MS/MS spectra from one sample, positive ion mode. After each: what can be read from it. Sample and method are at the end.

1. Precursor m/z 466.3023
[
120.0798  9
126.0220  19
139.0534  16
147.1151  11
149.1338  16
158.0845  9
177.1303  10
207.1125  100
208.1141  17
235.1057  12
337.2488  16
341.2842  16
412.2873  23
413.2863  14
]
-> Low-mass fragments fit 120.0798 C8H10N+. RT = 7.6 min

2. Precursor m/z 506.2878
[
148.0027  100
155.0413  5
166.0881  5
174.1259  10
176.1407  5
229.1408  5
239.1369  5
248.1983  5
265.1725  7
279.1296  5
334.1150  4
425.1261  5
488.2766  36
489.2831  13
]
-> Tentatively Taurolithocholic acid, CC(CCC(=O)NCCS(=O)(=O)O)C1CCC2C3CCC4CC(O)CCC4(C)C3CCC12C or a related isomer (C26H45NO5S, [M+Na]+). Class: Steroids and steroid derivatives. Estimated probability 0.58. RT = 8.1 min.
Chance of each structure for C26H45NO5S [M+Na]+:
  Taurolithocholic acid, CC(CCC(=O)NCCS(=O)(=O)O)C1CCC2C3CCC4CC(O)CCC4(C)C3CCC12C: 0.11
  CC(CCC(=O)NCCS(=O)(=O)O)C1CCC2C3C(O)CC4CCCCC4(C)C3CCC12C: 0.06
  CC(CCC(=O)NCCS(=O)(=O)O)C1CCC2C3CCC4CCCCC4(C)C3CC(O)C12C (in silico): 0.03
  something else: 0.80
Peak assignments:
  166.0881: C6H16NO2S+
  174.1259: C12H16N+
  176.1407: C10H19NNa+
  229.1408: C10H22NaO4+
  488.2766: C26H43NNaO4S+ loss of H2O

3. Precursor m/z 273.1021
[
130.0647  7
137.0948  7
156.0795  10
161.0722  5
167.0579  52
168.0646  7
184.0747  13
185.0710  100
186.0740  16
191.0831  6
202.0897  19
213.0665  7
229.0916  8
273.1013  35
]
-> [M+H]+ of C18H12N2O; best candidate, uncertain: phenyl(9H-pyrido[3,4-b]indol-1-yl)methanone, O=C(c1ccccc1)c1nccc2c1[nH]c1ccccc12. A better scan would help confirm this. Estimated probability 0.64. RT = 8.4 min.
Chance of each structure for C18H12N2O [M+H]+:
  phenyl(9H-pyrido[3,4-b]indol-1-yl)methanone, O=C(c1ccccc1)c1nccc2c1[nH]c1ccccc12: 0.64
  something else: 0.36
Peak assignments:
  130.0647: C9H8N+
  184.0747: C12H10NO+ loss of C6H3N
  185.0710: C11H9N2O+ loss of C7H4
  273.1013: C18H13N2O+ (precursor)

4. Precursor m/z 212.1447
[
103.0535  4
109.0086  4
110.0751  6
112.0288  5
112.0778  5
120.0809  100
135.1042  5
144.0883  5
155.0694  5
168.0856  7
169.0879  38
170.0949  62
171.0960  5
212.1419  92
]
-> [M+H]+ of C15H17N; best candidate, uncertain: N-phenyl-4-propan-2-ylaniline, CC(C)c1ccc(Nc2ccccc2)cc1. Estimated probability 0.66. RT = 8.8 min.
Chance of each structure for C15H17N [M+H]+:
  N-phenyl-4-propan-2-ylaniline, CC(C)c1ccc(Nc2ccccc2)cc1: 0.66
  something else: 0.34
Peak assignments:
  103.0535: C8H7+
  120.0809: C8H10N+ loss of C7H8
  169.0879: C12H11N+•
  170.0949: C12H12N+ loss of C3H6
  212.1419: C15H18N+ (precursor)

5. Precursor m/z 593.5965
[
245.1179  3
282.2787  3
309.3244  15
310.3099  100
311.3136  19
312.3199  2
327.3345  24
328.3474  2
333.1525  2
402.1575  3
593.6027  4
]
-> Tentatively CCCCCCCCCCCCCCCCCC(=O)NCCNC(=O)CCCCCCCCCCCCCCCCC or a related isomer (C38H76N2O2, [M+H]+). Class: Fatty Acyls. Estimated probability 0.52. RT = 9.3 min.
Chance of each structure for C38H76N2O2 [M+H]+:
  CCCCCCCCCCCCCCCCCC(=O)NCCNC(=O)CCCCCCCCCCCCCCCCC: 0.43
  something else: 0.57
Peak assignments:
  309.3244: C20H41N2+
  310.3099: C20H40NO+
  327.3345: C20H43N2O+

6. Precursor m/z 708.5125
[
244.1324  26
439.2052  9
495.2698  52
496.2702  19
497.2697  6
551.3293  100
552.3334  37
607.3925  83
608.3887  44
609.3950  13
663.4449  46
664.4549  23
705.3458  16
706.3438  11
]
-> Formula candidates: C37H75NO9P+ 0.18. RT = 10.1 min

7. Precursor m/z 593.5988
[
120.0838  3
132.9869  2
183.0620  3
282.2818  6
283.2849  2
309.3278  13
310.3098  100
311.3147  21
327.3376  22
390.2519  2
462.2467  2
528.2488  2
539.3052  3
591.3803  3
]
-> Tentative composition C38H77N2O2+. This spectrum alone may not be enough to confirm it. Estimated probability 0.56. RT = 10.2 min.
Chance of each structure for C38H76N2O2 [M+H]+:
  CCCCCCCCCCCCCCCCCC(=O)NCCNC(=O)CCCCCCCCCCCCCCCCC: 0.36
  something else: 0.64
Peak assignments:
  310.3098: C20H40NO+
  327.3376: C20H43N2O+

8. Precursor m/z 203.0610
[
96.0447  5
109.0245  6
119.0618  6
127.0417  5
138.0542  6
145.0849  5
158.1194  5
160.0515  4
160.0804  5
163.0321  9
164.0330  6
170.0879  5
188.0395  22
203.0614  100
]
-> Low-mass fragments fit 96.0447 C5H6NO+. RT = 10.3 min

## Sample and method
Species: Staphylococcus aureus
Acquired on: maXis
Preparation in this study: Supernatant adsorbed on XAD16 resin (4 h shaking), eluted with methanol, freeze-dried, resuspended; UPLC C18 (Kinetex 50x2.1 mm), maXis Q-TOF, ESI positive.
Strain: JE2
Setting: anaerobic culture
Treatment: monoculture
Method: C18 reversed phase, ESI positive, maXis Q-TOF
Material: culture supernatant XAD16 extract
Medium: BHI liquid medium
Dataset: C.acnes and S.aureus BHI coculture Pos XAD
